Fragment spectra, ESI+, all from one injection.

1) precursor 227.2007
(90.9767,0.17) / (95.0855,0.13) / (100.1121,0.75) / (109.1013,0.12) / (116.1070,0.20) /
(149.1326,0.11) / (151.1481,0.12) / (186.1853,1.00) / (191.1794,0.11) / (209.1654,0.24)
Composition C14H27O2+; not identified further. A better scan would help confirm this. Some main peaks are unassigned, so the spectrum may be mixed. It comes off at 9.8 min.

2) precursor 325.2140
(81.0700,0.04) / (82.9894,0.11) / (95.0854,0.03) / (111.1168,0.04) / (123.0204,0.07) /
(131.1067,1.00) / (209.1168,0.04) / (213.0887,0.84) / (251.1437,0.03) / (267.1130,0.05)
Best ion formula, uncertain: C15H34O5P+. Confidence 0.78. It comes off at 10.1 min.
Peak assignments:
82.9894 H4O3P+
123.0204 C3H8O3P+
131.1067 C7H15O2+ loss of C8H19O3P
213.0887 C7H18O5P+ loss of C8H16

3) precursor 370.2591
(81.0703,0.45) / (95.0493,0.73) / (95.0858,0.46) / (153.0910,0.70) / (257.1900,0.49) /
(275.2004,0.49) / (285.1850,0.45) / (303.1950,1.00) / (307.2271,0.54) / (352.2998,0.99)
Likely formula C20H32O5 ([M+NH4]+, ion C20H36NO5+). Confidence 0.83. It comes off at 9.8 min.
Peak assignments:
81.0703 C6H9+
95.0493 C6H7O+
95.0858 C7H11+
153.0910 C9H13O2+
257.1900 C18H25O+ loss of C2H11NO4
275.2004 C18H27O2+ loss of C2H9NO3
285.1850 C19H25O2+ loss of CH11NO3
303.1950 C19H27O3+ loss of CH9NO2
307.2271 C19H31O3+ loss of CH5NO2

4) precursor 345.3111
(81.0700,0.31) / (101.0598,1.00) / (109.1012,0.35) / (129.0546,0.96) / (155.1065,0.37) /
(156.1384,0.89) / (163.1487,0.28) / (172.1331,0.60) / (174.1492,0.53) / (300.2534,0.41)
Candidate ion formulas, none certain: C19H41N2O3+ 0.69. Under C19H41N2O3+: main product ions: 300.2534 C17H34NO3+, 174.1492 C9H20NO2+, 172.1331 C9H18NO2+, 163.1487 C12H19+, 156.1384 C9H18NO+, 155.1065 C9H15O2+, 129.0546 C6H9O3+, 109.1012 C8H13+, 101.0598 C5H9O2+, 81.0700 C6H9+. Mass differences fit C2H7N to 300.2534. It comes off at 10.1 min.

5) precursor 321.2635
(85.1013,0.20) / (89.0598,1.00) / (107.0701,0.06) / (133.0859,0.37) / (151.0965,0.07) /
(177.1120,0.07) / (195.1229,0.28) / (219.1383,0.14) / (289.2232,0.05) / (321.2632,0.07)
[M+H]+ of C17H36O5; a weak lead is 2-[2-[2-(2-nonoxyethoxy)ethoxy]ethoxy]ethanol, CCCCCCCCCOCCOCCOCCOCCO or something close to it. Class: Organooxygen compounds. Confidence 0.51. It comes off at 10.1 min.
Structure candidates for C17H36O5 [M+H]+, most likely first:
0.20 2-[2-[2-(2-nonoxyethoxy)ethoxy]ethoxy]ethanol, CCCCCCCCCOCCOCCOCCOCCO
0.80 other
Peak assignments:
85.1013 C6H13+
107.0701 C4H11O3+
151.0965 C6H15O4+ loss of C11H22O
195.1229 C8H19O5+ loss of C9H18
321.2632 precursor

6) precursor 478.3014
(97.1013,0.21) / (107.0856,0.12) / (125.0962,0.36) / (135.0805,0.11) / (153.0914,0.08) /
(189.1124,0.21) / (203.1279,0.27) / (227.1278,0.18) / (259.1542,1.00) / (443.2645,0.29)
Best ion formula, uncertain: C23H44NO9+. It comes off at 10.1 min.
Peak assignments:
97.1013 C7H13+
107.0856 C8H11+
125.0962 C8H13O+
135.0805 C9H11O+
153.0914 C9H13O2+
189.1124 C9H17O4+
203.1279 C10H19O4+
227.1278 C12H19O4+
259.1542 C13H23O5+
443.2645 C23H39O8+ loss of H2O + NH3

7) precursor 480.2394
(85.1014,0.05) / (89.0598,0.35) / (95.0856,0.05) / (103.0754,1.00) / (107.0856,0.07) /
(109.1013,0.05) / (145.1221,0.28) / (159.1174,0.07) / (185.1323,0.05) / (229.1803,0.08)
Candidate ion formulas, none certain: C28H34NO6+ 0.17. Low-mass fragments fit 159.1174 C12H15+, 145.1221 C8H17O2+, 107.0856 C8H11+, 103.0754 C5H11O2+, 95.0856 C7H11+, 89.0598 C4H9O2+, 85.1014 C6H13+. Often a marker: 89.0598 (polyethylene glycol unit); isomers are possible. It comes off at 9.8 min.

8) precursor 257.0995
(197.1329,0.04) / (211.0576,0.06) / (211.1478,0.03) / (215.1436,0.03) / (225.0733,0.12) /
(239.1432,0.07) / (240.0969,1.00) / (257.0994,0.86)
Likely formula C16H16OS ([M+H]+, ion C16H17OS+). Confidence 0.89. It comes off at 9.8 min.
Structure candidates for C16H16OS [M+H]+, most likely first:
0.04 3-ethyl-8-methyl-6H-benzo[c]thiochromene 5-oxide, CCc1ccc2c(c1)S(=O)Cc1cc(C)ccc1-2
0.03 2,9,9-trimethylthioxanthene 10-oxide, Cc1ccc2c(c1)C(C)(C)c1ccccc1S2=O
0.03 CCc1ccc2c(c1)S(=O)c1cc(CC)ccc1-2 (in silico)
0.90 other
Peak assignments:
197.1329 C15H17+ loss of COS
211.0576 C14H11S+ loss of C2H6O
225.0733 C15H13S+ loss of CH4O
240.0969 C16H16S+•
257.0994 precursor

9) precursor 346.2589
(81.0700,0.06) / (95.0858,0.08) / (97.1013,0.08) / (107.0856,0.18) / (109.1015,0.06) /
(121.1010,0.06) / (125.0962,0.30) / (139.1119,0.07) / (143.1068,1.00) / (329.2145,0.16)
Likely formula C18H32O5 ([M+NH4]+, ion C18H36NO5+). Confidence 0.80. It comes off at 10.1 min.
Peak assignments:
81.0700 C6H9+
95.0858 C7H11+
97.1013 C7H13+
107.0856 C8H11+
109.1015 C8H13+
121.1010 C9H13+
125.0962 C8H13O+
139.1119 C9H15O+
143.1068 C8H15O2+

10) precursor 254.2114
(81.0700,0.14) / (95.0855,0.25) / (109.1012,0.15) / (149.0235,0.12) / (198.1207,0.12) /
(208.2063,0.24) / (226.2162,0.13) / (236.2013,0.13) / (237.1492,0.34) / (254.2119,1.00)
Composition C15H28NO2+; not identified further. Confidence 1.00. It comes off at 10.0 min.
Peak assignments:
81.0700 C6H9+ loss of C9H19NO2
95.0855 C7H11+ loss of C8H17NO2
109.1012 C8H13+ loss of C7H15NO2
208.2063 C14H26N+ loss of CH2O2
226.2162 C14H28NO+ loss of CO
236.2013 C15H26NO+ loss of H2O
254.2119 precursor

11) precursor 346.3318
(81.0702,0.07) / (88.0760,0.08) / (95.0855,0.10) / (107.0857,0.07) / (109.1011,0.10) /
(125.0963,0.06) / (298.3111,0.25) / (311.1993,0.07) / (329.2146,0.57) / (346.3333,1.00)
Best ion formula, uncertain: C20H44NO3+. Confidence 0.88. It comes off at 10.0 min.
Peak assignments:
81.0702 C6H9+
88.0760 C4H10NO+
95.0855 C7H11+
107.0857 C8H11+
109.1011 C8H13+
125.0963 C8H13O+
298.3111 C19H40NO+ loss of CH4O2
346.3333 precursor

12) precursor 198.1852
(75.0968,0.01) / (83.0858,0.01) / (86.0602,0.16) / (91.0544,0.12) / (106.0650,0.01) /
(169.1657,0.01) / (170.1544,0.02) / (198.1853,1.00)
Tentatively the lipid FA 11:1 amide of methylamine (C12H23NO, [M+H]+). Confidence 0.51. It comes off at 9.8 min.
Peak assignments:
83.0858 C6H11+ loss of C6H13NO
86.0602 C4H8NO+ loss of C8H16
91.0544 C7H7+ loss of C5H17NO
170.1544 C10H20NO+ loss of C2H4
198.1853 precursor

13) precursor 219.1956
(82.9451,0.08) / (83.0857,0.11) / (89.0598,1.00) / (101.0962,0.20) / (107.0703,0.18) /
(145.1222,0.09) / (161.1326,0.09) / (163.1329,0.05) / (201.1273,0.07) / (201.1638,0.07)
[M+H]+ of C12H26O3; a weak lead is 1-[2-(2-butoxyethoxy)ethoxy]butane, CCCCOCCOCCOCCCC or something close to it. Class: Organooxygen compounds. Confidence 0.51. It comes off at 10.0 min.
Peak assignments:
83.0857 C6H11+ loss of C6H16O3
101.0962 C6H13O+ loss of C6H14O2
107.0703 C4H11O3+ loss of C8H16
145.1222 C8H17O2+ loss of C4H10O
163.1329 C8H19O3+ loss of C4H8

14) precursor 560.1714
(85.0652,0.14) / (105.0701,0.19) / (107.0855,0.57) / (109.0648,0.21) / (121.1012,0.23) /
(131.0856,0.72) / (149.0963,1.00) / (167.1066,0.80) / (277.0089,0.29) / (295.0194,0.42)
Candidate ion formulas, none certain: C18H36NNaO15P+ 0.22; C22H30N3O14+ 0.09. Low-mass fragments fit 149.0963 C10H13O+, 131.0856 C10H11+, 121.1012 C9H13+, 109.0648 C7H9O+, 107.0855 C8H11+, 105.0701 C8H9+, 85.0652 C5H9O+. It comes off at 10.0 min.

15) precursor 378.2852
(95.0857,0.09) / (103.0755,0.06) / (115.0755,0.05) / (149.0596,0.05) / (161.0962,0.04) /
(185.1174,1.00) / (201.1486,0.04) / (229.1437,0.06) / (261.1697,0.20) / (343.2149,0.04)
Best ion formula, uncertain: C19H40NO6+. Confidence 0.74. It comes off at 10.1 min.
Peak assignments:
95.0857 C7H11+
103.0755 C5H11O2+
115.0755 C6H11O2+
149.0596 C9H9O2+
185.1174 C10H17O3+ loss of C9H23NO3
261.1697 C13H25O5+ loss of C6H15NO

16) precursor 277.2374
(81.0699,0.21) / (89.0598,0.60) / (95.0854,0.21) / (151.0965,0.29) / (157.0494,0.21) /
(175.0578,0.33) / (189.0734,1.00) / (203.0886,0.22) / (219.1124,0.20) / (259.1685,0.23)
Likely formula C15H32O4 ([M+H]+, ion C15H33O4+). It comes off at 10.0 min.

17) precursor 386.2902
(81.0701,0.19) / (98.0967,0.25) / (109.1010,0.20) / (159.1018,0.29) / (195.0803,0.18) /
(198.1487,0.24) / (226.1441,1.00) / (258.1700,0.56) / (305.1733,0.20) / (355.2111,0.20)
Best ion formula, uncertain: C21H40NO5+. Confidence 0.52. It comes off at 10.2 min.
Peak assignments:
81.0701 C6H9+
98.0967 C6H12N+
109.1010 C8H13+
159.1018 C8H15O3+
198.1487 C11H20NO2+ loss of C10H20O3
226.1441 C12H20NO3+ loss of C9H20O2
258.1700 C13H24NO4+ loss of C8H16O

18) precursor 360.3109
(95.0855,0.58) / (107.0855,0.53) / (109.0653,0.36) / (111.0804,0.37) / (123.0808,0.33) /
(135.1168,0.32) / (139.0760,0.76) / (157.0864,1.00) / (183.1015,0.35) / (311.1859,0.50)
Best ion formula, uncertain: C20H42NO4+. A better scan would help confirm this. Confidence 0.81. It comes off at 9.7 min.
Peak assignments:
95.0855 C7H11+
107.0855 C8H11+
109.0653 C7H9O+
111.0804 C7H11O+
123.0808 C8H11O+
135.1168 C10H15+
139.0760 C8H11O2+
157.0864 C8H13O3+
183.1015 C10H15O3+ loss of C10H27NO

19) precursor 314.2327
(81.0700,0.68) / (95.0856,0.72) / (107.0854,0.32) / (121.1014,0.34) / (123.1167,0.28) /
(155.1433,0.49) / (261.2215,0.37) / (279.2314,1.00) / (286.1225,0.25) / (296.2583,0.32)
Likely formula C17H28O4 ([M+NH4]+, ion C17H32NO4+). Confidence 0.87. It comes off at 9.9 min.
Peak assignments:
81.0700 C6H9+
95.0856 C7H11+
107.0854 C8H11+
121.1014 C9H13+ loss of C8H19NO4
123.1167 C9H15+ loss of C8H17NO4
155.1433 C10H19O+ loss of C7H13NO3

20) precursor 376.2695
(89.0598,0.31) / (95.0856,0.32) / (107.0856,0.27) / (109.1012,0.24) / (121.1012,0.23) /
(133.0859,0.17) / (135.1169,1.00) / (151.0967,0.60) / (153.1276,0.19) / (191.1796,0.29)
Likely formula C19H34O6 ([M+NH4]+, ion C19H38NO6+). Confidence 0.72. It comes off at 9.8 min.
Peak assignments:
89.0598 C4H9O2+
95.0856 C7H11+
107.0856 C8H11+
109.1012 C8H13+
121.1012 C9H13+
133.0859 C6H13O3+
135.1169 C10H15+
151.0967 C6H15O4+
153.1276 C10H17O+
191.1796 C14H23+ loss of C5H15NO6

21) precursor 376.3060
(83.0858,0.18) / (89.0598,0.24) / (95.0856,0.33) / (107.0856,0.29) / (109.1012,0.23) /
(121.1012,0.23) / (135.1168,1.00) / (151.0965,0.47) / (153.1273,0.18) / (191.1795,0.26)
Likely formula C20H38O5 ([M+NH4]+, ion C20H42NO5+). Confidence 0.89. It comes off at 9.8 min.
Peak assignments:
83.0858 C6H11+
95.0856 C7H11+
107.0856 C8H11+
109.1012 C8H13+
121.1012 C9H13+
135.1168 C10H15+
151.0965 C6H15O4+
153.1273 C10H17O+
191.1795 C14H23+ loss of C6H19NO5

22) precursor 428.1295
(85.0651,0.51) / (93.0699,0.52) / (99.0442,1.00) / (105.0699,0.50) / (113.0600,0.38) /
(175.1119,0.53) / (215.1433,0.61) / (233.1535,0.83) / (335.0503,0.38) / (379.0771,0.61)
Candidate ion formulas, none certain: C17H22N3O10+ 0.77. Top candidate: [M+H]+ of C17H21N3O10. Under C17H22N3O10+: fragments: 379.0771 C16H15N2O9+, 335.0503 C14H11N2O8+, 233.1535 C15H21O2+, 215.1433 C15H19O+, 175.1119 C12H15O+, 113.0600 C6H9O2+, 105.0699 C8H9+, 99.0442 C5H7O2+, 93.0699 C7H9+, 85.0651 C5H9O+. It comes off at 9.9 min.

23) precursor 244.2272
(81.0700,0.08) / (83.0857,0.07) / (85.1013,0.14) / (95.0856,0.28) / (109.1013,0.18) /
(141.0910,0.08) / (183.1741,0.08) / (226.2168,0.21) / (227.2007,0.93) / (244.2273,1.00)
[M+H]+ of C14H29NO2; a weak lead is N-lauroylethanolamine, CCCCCCCCCCCC(=O)NCCO or something close to it. Class: Organonitrogen compounds. Confidence 0.51. It comes off at 9.9 min.
Structure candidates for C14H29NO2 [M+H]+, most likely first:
0.51 N-lauroylethanolamine, CCCCCCCCCCCC(=O)NCCO
0.11 N-(3-hydroxypropyl)undecanamide, CCCCCCCCCCC(=O)NCCCO
0.05 2-aminoethyl dodecanoate, CCCCCCCCCCCC(=O)OCCN
0.33 other
Peak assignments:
81.0700 C6H9+ loss of C8H21NO2
83.0857 C6H11+ loss of C8H19NO2
85.1013 C6H13+ loss of C8H17NO2
95.0856 C7H11+ loss of C7H19NO2
109.1013 C8H13+ loss of C6H17NO2
183.1741 C12H23O+ loss of C2H7NO
226.2168 C14H28NO+ loss of H2O
227.2007 C14H27O2+ loss of NH3
244.2273 precursor

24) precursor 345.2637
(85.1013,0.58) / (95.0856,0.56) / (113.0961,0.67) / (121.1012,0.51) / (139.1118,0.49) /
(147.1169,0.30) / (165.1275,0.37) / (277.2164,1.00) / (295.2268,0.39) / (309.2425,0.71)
Tentatively the lipid FA 18:1;O3 methyl ester (C19H36O5, [M+H]+). Confidence 0.54. It comes off at 10.1 min.
Peak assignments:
85.1013 C6H13+
95.0856 C7H11+
113.0961 C7H13O+
121.1012 C9H13+
139.1118 C9H15O+
147.1169 C11H15+ loss of C8H22O5
165.1275 C11H17O+ loss of C8H20O4
277.2164 C18H29O2+ loss of CH8O3
295.2268 C18H31O3+ loss of CH6O2
309.2425 C19H33O3+ loss of 2 H2O

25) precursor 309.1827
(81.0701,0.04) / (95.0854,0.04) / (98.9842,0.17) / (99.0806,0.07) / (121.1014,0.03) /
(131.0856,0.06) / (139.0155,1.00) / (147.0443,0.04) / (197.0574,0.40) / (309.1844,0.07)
Best ion formula, uncertain: C14H30O5P+. Confidence 0.59. It comes off at 9.9 min.
Peak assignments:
95.0854 C7H11+
98.9842 H4O4P+
99.0806 C6H11O+
131.0856 C10H11+ loss of C4H19O5P
139.0155 C3H8O4P+ loss of C11H22O
197.0574 C6H14O5P+ loss of C8H16
309.1844 precursor

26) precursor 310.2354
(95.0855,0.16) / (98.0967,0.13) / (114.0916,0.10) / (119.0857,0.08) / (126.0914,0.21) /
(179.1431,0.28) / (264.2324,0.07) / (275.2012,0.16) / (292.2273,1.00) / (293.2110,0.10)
Composition C16H33NNaO3+; not identified further. This ion alone may not settle the call. It comes off at 9.8 min.

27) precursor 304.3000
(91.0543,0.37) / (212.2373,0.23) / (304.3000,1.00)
[M]+ of C21H38N: Benzododecinium, CCCCCCCCCCCC[N+](C)(C)Cc1ccccc1, or an isomer much like it. Class: Benzene and substituted derivatives. Confidence 0.97. It comes off at 9.8 min.
Structure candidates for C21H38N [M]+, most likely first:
0.97 Benzododecinium, CCCCCCCCCCCC[N+](C)(C)Cc1ccccc1
0.03 other
Peak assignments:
91.0543 C7H7+
212.2373 C14H30N+ loss of C7H8
304.3000 precursor

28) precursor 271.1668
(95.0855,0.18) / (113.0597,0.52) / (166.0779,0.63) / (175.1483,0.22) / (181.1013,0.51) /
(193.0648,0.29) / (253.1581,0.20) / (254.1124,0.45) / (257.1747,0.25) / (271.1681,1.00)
Likely formula C16H24O2 ([M+Na]+, ion C16H24NaO2+). Confidence 0.79. It comes off at 10.0 min.
Peak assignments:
95.0855 C7H11+ loss of C9H13NaO2
113.0597 C6H9O2+ loss of C10H15Na
175.1483 C13H19+ loss of C3H5NaO2
271.1681 precursor

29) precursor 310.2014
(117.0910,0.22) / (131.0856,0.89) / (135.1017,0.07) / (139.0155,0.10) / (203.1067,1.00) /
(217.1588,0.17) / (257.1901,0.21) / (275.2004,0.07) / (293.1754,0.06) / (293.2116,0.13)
Likely formula C17H24O4 ([M+NH4]+, ion C17H28NO4+). Some main peaks are unassigned, so the spectrum may be mixed. It comes off at 9.9 min.

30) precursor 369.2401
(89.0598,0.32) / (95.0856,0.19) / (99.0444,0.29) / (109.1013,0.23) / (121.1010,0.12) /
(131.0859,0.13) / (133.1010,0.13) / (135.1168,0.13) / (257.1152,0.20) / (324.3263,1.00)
Best ion formula, uncertain: C22H34NaO3+. Confidence 0.52. It comes off at 10.1 min.
Peak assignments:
95.0856 C7H11+
99.0444 C5H7O2+
109.1013 C8H13+
121.1010 C9H13+
131.0859 C10H11+
133.1010 C10H13+
135.1168 C10H15+
257.1152 C14H18NaO3+ loss of C8H16

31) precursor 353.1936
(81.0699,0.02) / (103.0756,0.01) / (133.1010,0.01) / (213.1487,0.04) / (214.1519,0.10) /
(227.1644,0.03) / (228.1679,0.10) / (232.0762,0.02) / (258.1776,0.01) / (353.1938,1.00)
Composition C17H30NaO6+; not identified further. This ion alone may not settle the call. It comes off at 9.9 min.

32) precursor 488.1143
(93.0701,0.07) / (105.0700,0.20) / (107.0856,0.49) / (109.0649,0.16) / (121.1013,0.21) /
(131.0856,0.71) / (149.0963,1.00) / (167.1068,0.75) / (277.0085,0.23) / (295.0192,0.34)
Candidate ion formulas, none certain: C18H22N3O13+ 0.65; C27H19FNO7+ 0.11. Top candidate: [M+H]+ of C18H21N3O13. Under C18H22N3O13+: fragment formulas: 295.0192 C11H7N2O8+, 167.1068 C10H15O2+, 149.0963 C10H13O+, 131.0856 C10H11+, 121.1013 C9H13+, 109.0649 C7H9O+, 107.0856 C8H11+, 105.0700 C8H9+, 93.0701 C7H9+. It comes off at 9.9 min.

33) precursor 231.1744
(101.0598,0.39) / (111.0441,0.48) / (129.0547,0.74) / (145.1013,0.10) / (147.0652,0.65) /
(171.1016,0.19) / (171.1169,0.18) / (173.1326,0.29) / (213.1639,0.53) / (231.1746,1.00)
Best ion formula, uncertain: C16H23O+. Some main peaks are unassigned, so the spectrum may be mixed. It comes off at 10.0 min.

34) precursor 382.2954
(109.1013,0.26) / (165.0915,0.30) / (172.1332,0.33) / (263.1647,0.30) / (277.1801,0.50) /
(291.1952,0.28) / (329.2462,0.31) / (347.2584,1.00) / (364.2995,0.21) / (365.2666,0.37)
Mass differences fit H2O + NH3 to 347.2584. Low-mass fragments fit 172.1332 C9H18NO2+, 165.0915 C10H13O2+, 109.1013 C8H13+. It comes off at 9.9 min.

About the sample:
Source given for the study: environmental samples
Acquired on: Q Exactive
Setting: coral reef
Material: reef water dissolved organic matter
Project: Moorea2021 Diel PearlJam Recharge
MassIVE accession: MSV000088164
